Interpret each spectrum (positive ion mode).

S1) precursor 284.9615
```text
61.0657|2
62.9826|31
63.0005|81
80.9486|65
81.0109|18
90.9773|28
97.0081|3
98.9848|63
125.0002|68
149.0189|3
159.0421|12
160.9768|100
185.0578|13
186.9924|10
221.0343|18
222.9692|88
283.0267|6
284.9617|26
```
C6H12Cl3O4P, seen as [M+H]+; assigned to Tris(2-chloroethyl) phosphate, O=P(OCCCl)(OCCCl)OCCCl. Eluted at 31.2 min. Collision energy 27.5.

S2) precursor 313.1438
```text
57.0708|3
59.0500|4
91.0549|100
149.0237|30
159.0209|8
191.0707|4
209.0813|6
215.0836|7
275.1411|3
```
Likely Benzyl butyl phthalate, CCCCOC(=O)c1ccccc1C(=O)OCc1ccccc1 or a close isomer (C19H20O4, [M+H]+). Class: Benzene and substituted derivatives. (p = 0.83). Eluted at 31.2 min. Collision energy 27.5.
Structure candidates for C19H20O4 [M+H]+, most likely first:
  Benzyl butyl phthalate, CCCCOC(=O)c1ccccc1C(=O)OCc1ccccc1, p=0.83
  not listed, p=0.17
Peaks:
  209.0813 C11H13O4+
  149.0237 C8H5O3+
  91.0549 C7H7+

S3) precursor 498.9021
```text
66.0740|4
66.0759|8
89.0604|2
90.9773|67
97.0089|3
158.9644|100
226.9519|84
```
Reads as salt cluster ion (C7H3O10F6Na6+). (p = 0.96). Eluted at 31.1 min. Collision energy 27.5.

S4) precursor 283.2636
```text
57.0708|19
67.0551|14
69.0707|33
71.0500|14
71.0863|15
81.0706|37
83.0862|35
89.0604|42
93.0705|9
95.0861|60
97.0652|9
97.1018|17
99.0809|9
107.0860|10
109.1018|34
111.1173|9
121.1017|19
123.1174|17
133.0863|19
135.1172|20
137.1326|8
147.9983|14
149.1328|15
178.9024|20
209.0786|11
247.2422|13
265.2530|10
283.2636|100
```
C18H35O2+; most likely C18H34O2 as [M+H]+. No structure assigned. (p = 0.80) The spectrum may be mixed. Eluted at 31.2 min. Collision energy 27.5.
Peaks:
  283.2636 precursor
  265.2530 C18H33O+
  247.2422 C18H31+
  149.1328 C11H17+
  137.1326 C10H17+
  135.1172 C10H15+
  123.1174 C9H15+
  121.1017 C9H13+
  111.1173 C8H15+
  109.1018 C8H13+
  107.0860 C8H11+
  99.0809 C6H11O+
  97.1018 C7H13+
  97.0652 C6H9O+
  95.0861 C7H11+
  93.0705 C7H9+
  83.0862 C6H11+
  81.0706 C6H9+
  71.0863 C5H11+
  71.0500 C4H7O+
  69.0707 C5H9+
  67.0551 C5H7+
  57.0708 C4H9+

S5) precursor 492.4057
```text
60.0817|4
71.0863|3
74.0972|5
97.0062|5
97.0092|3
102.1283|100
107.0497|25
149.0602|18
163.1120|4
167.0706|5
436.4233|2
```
Best ion formula, uncertain: C30H54NO4+. (p = 0.88). Eluted at 31.2 min. Collision energy 27.5.
Peaks:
  167.0706 C9H11O3+
  149.0602 C9H9O2+
  107.0497 C7H7O+

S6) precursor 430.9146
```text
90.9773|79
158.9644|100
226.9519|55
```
Reads as salt cluster ion (C6H6O12Na7+). (p = 0.84). Eluted at 31.2 min. Collision energy 27.5.

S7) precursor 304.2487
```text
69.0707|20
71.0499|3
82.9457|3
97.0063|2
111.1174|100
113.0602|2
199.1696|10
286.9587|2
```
Likely 2,2,4-Trimethyl-1,3-pentadienol diisobutyrate, CC(C)C(=O)OCC(C)(C)C(OC(=O)C(C)C)C(C)C (C16H30O4, [M+NH4]+). Class: Carboxylic acids and derivatives. (p = 0.88). Eluted at 31.2 min. Collision energy 27.5.
Structure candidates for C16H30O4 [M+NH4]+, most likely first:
  2,2,4-Trimethyl-1,3-pentadienol diisobutyrate, CC(C)C(=O)OCC(C)(C)C(OC(=O)C(C)C)C(C)C, p=0.88
  (3-butanoyloxy-2,2,4-trimethylpentyl) butanoate, CCCC(=O)OCC(C)(C)C(OC(=O)CCC)C(C)C, p=0.04
  not listed, p=0.08
Peaks:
  199.1696 C12H23O2+
  111.1174 C8H15+
  69.0707 C5H9+

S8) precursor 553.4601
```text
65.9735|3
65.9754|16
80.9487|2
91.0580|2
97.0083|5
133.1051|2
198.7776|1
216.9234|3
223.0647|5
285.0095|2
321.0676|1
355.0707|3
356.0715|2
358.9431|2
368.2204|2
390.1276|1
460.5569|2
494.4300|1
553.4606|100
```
The ion is C35H62NaO3+. Another ion of the same compound would help confirm this. Eluted at 31.2 min. Collision energy 27.5.

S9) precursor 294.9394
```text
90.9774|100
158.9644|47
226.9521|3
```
Reads as inorganic or metal-containing ion. (p = 0.80). Eluted at 31.2 min. Collision energy 27.5.

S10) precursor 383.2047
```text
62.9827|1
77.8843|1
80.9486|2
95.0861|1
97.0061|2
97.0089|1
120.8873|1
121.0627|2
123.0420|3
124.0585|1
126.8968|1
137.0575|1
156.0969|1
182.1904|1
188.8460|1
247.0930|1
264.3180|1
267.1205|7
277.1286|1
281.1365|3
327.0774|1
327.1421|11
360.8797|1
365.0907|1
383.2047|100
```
Likely Tributyl citrate, CCCCOC(=O)CC(O)(CC(=O)OCCCC)C(=O)OCCCC (C18H32O7, [M+Na]+). Class: Carboxylic acids and derivatives. (p = 0.84). Eluted at 31.2 min. Collision energy 27.5.
Structure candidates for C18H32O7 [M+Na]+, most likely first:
  Tributyl citrate, CCCCOC(=O)CC(O)(CC(=O)OCCCC)C(=O)OCCCC, p=0.84
  tris(2-methylpropyl) 2-hydroxypropane-1,2,3-tricarboxylate, CC(C)COC(=O)CC(O)(CC(=O)OCC(C)C)C(=O)OCC(C)C, p=0.05
  not listed, p=0.11
Peaks:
  383.2047 precursor
  327.1421 C14H24NaO7+
  281.1365 C13H22NaO5+
  277.1286 C12H21O7+
  267.1205 C12H20NaO5+
  137.0575 C6H10NaO2+
  123.0420 C5H8NaO2+
  121.0627 C6H10NaO+
  95.0861 C7H11+

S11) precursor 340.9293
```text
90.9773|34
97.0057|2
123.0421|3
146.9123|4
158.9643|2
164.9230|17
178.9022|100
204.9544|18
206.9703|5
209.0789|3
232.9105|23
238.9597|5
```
Reads as inorganic or metal-containing ion. (p = 0.80). Eluted at 31.2 min. Collision energy 27.5.

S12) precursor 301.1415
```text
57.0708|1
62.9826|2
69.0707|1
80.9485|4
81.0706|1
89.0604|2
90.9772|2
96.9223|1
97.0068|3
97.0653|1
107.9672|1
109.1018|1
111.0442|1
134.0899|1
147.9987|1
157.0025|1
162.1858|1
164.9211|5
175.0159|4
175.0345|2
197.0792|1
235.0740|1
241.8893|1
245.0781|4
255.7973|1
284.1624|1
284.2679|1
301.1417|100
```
Best ion formula, uncertain: C16H22NaO4+. Eluted at 31.2 min. Collision energy 27.5.

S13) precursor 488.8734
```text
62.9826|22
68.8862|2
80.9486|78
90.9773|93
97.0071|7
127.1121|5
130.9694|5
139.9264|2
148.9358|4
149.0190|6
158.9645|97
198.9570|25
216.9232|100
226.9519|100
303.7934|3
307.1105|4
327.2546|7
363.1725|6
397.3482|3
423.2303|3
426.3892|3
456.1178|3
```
Reads as inorganic or metal-containing ion. (p = 0.80). Eluted at 31.2 min. Collision energy 27.5.

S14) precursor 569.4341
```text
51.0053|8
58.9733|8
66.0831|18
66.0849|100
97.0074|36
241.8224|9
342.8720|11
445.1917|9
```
The ion is C35H62KO3+. Another ion of the same compound would help confirm this. Much of the strong signal is not assigned to this ion. Eluted at 31.2 min. Collision energy 27.5.

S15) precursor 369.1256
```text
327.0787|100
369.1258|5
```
[M+H]+ of C21H21O4P; best candidate, uncertain: 2-Isopropylphenyl diphenyl phosphate, CC(C)c1ccccc1OP(=O)(Oc1ccccc1)Oc1ccccc1. (p = 0.57). Eluted at 31.1 min. Collision energy 27.5.
Structure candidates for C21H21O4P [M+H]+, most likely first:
  2-Isopropylphenyl diphenyl phosphate, CC(C)c1ccccc1OP(=O)(Oc1ccccc1)Oc1ccccc1, p=0.57
  diphenyl (4-propan-2-ylphenyl) phosphate, CC(C)c1ccc(OP(=O)(Oc2ccccc2)Oc2ccccc2)cc1, p=0.16
  not listed, p=0.27
Peaks:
  369.1258 precursor
  327.0787 C18H16O4P+

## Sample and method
Organism or sample type: Homo sapiens
Acquired on: Thermo Q Exactive Orbitrap
Sample metadata: method: hexane phase; reversed phase C18; positive mode; extract: hexane phase; time: day 0; treatment: adipogenic differentiation cocktail; strain: TERT-hWA; material: Adipocyte spheroids
Dataset: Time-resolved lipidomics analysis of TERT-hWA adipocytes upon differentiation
